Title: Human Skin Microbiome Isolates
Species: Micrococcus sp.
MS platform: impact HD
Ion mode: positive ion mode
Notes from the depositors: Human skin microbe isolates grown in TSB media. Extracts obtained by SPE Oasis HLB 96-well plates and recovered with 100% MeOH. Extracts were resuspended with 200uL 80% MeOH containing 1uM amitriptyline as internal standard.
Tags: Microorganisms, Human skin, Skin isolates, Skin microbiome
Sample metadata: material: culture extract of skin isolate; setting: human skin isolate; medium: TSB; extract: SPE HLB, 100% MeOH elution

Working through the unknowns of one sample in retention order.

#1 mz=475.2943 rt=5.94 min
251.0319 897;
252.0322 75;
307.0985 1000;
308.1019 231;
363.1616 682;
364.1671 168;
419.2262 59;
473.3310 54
Best ion formula, uncertain: C26H35N8O+. This ion alone may not settle the call. Much of the strong signal is not assigned to this ion.

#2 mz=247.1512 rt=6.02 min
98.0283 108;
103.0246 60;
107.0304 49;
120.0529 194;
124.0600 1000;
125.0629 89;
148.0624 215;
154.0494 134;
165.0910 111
No confident match or formula.

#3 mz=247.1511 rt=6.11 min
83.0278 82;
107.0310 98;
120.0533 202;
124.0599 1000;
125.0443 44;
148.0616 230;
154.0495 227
No confident match or formula.

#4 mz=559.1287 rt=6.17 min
183.1327 29;
225.0374 33;
263.1236 62;
357.0584 58 "C22H13O3S+";
360.1821 50 "C21H22N5O+ (C5H3ClNNaO2S lost)";
559.1300 1000 "precursor"
Best ion formula, uncertain: C26H25ClN6NaO3S+. A better scan would help confirm this.
Ranked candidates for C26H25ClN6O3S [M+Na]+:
- N#CCCN(C1CCCC1)S(=O)(=O)c1ccc(Nc2ncc3c(n2)-c2ccc(Cl)cc2NC(=O)C3)cc1 (0.08)
- [C-]#[N+]CCN(C1CCCC1)S(=O)(=O)c1ccc(Nc2ncc3c(n2)-c2ccc(Cl)cc2NC(=O)C3)cc1 (0.03)
- other (0.89)

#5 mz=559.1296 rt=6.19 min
137.0306 15;
223.0483 27 "C11H8N2NaO2+";
225.0360 23 "C14H9OS+";
227.0259 31;
263.1247 37;
283.2480 19;
284.9982 18;
285.9985 15 "C11H6ClN3NaO3+";
286.9956 29;
301.0445 47;
356.0661 24;
357.0587 26 "C22H13O3S+";
360.1802 33;
559.1290 1000 "precursor"
Best ion formula, uncertain: C26H25ClN6NaO3S+. A better scan would help confirm this.
Ranked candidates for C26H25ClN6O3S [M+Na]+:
- N#CCCN(C1CCCC1)S(=O)(=O)c1ccc(Nc2ncc3c(n2)-c2ccc(Cl)cc2NC(=O)C3)cc1 (0.08)
- [C-]#[N+]CCN(C1CCCC1)S(=O)(=O)c1ccc(Nc2ncc3c(n2)-c2ccc(Cl)cc2NC(=O)C3)cc1 (0.03)
- other (0.89)

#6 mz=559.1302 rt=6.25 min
80.9129 67;
223.0459 119;
225.0444 62;
227.0213 53;
263.1270 116;
283.2479 62;
285.9976 56 "C9H4ClN6NaO2+•";
301.0493 74;
357.0597 100;
360.1866 152;
559.1296 1000 "precursor"
Best ion formula, uncertain: C26H25ClN6NaO3S+. A better scan would help confirm this.
Ranked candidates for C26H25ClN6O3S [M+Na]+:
- N#CCCN(C1CCCC1)S(=O)(=O)c1ccc(Nc2ncc3c(n2)-c2ccc(Cl)cc2NC(=O)C3)cc1 (0.08)
- [C-]#[N+]CCN(C1CCCC1)S(=O)(=O)c1ccc(Nc2ncc3c(n2)-c2ccc(Cl)cc2NC(=O)C3)cc1 (0.03)
- other (0.89)

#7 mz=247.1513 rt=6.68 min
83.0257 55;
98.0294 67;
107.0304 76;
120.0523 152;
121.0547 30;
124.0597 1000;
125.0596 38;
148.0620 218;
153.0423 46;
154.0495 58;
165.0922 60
Unassigned.

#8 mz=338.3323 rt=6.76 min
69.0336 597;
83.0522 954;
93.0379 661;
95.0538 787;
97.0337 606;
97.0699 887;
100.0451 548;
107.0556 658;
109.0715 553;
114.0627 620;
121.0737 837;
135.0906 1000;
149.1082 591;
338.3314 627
By mass alone: 69.0336 C4H5O+.

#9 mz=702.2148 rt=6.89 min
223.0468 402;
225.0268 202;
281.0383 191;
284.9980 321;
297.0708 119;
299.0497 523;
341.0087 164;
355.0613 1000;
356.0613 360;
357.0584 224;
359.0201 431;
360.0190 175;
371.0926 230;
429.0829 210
Candidate ion formulas, none certain: C32H36N3O15+ (100% of fragment height).

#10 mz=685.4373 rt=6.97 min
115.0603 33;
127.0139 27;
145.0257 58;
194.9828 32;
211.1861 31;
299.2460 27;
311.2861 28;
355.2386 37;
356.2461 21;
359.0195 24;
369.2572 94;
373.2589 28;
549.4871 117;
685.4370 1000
Composition C42H63NaO4P+; not identified further. This ion alone may not settle the call.

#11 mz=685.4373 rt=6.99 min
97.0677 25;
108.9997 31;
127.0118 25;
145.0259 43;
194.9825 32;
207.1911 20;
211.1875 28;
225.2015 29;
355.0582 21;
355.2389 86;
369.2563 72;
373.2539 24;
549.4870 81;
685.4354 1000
Composition C42H63NaO4P+; not identified further. This ion alone may not settle the call.

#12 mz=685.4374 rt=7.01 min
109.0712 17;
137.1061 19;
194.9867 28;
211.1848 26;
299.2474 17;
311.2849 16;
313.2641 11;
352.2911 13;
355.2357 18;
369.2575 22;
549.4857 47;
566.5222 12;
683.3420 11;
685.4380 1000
Composition C42H63NaO4P+; not identified further. This ion alone may not settle the call.

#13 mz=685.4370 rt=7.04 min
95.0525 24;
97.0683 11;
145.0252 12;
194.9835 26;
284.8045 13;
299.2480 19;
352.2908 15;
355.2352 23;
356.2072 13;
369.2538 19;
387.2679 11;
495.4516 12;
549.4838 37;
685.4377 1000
Best ion formula, uncertain: C37H67O7P2+. A better scan would help confirm this.

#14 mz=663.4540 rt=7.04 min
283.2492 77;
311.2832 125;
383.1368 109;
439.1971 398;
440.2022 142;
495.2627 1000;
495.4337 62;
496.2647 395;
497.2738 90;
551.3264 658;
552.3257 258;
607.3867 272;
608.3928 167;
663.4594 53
Composition C42H64O4P+; not identified further. A better scan would help confirm this.

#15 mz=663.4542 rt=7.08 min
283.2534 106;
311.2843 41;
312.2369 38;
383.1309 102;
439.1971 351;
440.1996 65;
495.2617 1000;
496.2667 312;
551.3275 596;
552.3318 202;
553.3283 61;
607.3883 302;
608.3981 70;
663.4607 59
Composition C42H64O4P+; not identified further. A better scan would help confirm this.

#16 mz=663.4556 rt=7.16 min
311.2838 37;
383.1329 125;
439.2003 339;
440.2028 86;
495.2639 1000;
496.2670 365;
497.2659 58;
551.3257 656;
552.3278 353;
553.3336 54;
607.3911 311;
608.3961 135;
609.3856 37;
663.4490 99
Likely Tris(2,4-di-tert-butylphenyl)phosphate, CC(C)(C)c1ccc(OP(=O)(Oc2ccc(C(C)(C)C)cc2C(C)(C)C)Oc2ccc(C(C)(C)C)cc2C(C)(C)C)c(C(C)(C)C)c1 (C42H63O4P, [M+H]+).

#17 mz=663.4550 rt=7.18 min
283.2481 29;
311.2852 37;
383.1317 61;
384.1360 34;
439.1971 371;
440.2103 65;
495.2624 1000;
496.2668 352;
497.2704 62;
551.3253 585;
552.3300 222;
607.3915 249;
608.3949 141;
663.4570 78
Composition C42H64O4P+; not identified further. A better scan would help confirm this.

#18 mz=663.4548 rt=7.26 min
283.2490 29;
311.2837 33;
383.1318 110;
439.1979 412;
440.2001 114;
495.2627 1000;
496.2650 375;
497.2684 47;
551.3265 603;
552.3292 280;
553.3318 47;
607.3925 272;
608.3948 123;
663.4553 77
Composition C42H64O4P+; not identified further. A better scan would help confirm this.

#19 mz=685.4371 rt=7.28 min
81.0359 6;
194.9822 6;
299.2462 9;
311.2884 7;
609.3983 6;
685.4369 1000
Best ion formula, uncertain: C37H67O7P2+. A better scan would help confirm this.

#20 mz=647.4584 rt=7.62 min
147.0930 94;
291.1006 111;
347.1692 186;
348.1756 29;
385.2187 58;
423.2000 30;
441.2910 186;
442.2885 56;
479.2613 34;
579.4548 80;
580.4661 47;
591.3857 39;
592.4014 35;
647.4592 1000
Composition C42H64O3P+; not identified further. A better scan would help confirm this.

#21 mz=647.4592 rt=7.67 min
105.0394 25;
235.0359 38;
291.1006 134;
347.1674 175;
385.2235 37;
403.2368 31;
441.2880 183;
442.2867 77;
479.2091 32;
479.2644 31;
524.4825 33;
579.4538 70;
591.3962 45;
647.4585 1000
Composition C42H64O3P+; not identified further. A better scan would help confirm this.

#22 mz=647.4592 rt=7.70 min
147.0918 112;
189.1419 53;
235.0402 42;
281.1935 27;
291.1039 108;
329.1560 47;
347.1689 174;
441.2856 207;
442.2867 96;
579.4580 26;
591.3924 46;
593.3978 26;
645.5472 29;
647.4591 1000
Composition C42H64O3P+; not identified further. A better scan would help confirm this.

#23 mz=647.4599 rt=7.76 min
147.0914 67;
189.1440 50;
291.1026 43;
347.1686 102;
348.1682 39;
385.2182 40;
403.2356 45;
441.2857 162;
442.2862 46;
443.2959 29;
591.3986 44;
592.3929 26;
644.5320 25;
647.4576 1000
Composition C42H64O3P+; not identified further. A better scan would help confirm this.

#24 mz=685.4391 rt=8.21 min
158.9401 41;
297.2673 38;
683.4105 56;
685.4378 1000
Best ion formula, uncertain: C42H63NaO4P+. This ion alone may not settle the call.

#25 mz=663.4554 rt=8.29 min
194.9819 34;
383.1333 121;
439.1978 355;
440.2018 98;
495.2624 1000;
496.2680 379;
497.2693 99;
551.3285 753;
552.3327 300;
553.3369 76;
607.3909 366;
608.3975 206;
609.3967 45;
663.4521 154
Composition C42H64O4P+; not identified further. A better scan would help confirm this.

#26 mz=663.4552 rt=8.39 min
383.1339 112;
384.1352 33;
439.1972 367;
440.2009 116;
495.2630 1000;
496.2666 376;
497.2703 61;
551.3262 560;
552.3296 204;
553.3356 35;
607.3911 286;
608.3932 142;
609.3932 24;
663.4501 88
Composition C42H64O4P+; not identified further. A better scan would help confirm this.

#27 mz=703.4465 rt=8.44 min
439.1957 173;
495.2614 892;
496.2609 115;
551.3273 1000;
552.3347 97;
607.3931 851 "C38H56O4P+ (C4H9NaO lost)";
608.3871 36;
663.4547 655 "C42H64O4P+ (HNaO lost)";
664.4415 40;
701.4097 286;
703.4564 65
Best ion formula, uncertain: C42H65NaO5P+.

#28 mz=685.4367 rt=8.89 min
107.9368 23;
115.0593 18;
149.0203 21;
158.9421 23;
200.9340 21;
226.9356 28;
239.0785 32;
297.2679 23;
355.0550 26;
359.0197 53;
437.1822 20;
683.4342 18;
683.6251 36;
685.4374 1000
Composition C42H63NaO4P+; not identified further. This ion alone may not settle the call.

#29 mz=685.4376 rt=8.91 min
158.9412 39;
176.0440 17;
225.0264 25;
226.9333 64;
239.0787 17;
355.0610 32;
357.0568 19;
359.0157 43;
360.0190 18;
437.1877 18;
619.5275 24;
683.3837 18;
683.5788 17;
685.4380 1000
Best ion formula, uncertain: C42H63NaO4P+. This ion alone may not settle the call.
